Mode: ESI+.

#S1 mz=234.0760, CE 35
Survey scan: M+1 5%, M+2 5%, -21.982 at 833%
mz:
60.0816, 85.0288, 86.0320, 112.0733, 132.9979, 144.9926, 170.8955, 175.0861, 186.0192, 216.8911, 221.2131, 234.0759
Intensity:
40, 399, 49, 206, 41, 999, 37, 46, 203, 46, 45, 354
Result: Likely formula C7H17NO4S ([M+Na]+, ion C7H17NNaO4S+). Class: Organic sulfonic acids and derivatives. Estimated probability 0.71. tR 161 s.
Peak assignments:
85.0288 = C4H5O2+
112.0733 = C4H11NNaO+
144.9926 = C3H6NaO3S+
234.0759 = C7H17NNaO4S+ precursor
Ranked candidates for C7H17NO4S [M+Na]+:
C[N+](C)(CCO)CCCS(=O)(=O)[O-], p=33%
other, p=67%

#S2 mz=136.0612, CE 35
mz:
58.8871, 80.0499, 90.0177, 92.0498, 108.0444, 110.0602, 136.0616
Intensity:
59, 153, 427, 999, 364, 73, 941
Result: Ion formula C5H6N5+; adduct and structure open. This scan alone may not settle the call. The spectrum may be mixed. tR 157 s.

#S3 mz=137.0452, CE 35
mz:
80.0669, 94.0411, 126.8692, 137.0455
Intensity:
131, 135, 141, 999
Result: Ion formula probably C5H5N4O+. The spectrum may be mixed. tR 168 s.

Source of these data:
Sample origin: Mus musculus
Mass spectrometer: Thermo Q Exactive Orbitrap
Method: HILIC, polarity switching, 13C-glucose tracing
Genotype: wild type
Material: placenta
Sample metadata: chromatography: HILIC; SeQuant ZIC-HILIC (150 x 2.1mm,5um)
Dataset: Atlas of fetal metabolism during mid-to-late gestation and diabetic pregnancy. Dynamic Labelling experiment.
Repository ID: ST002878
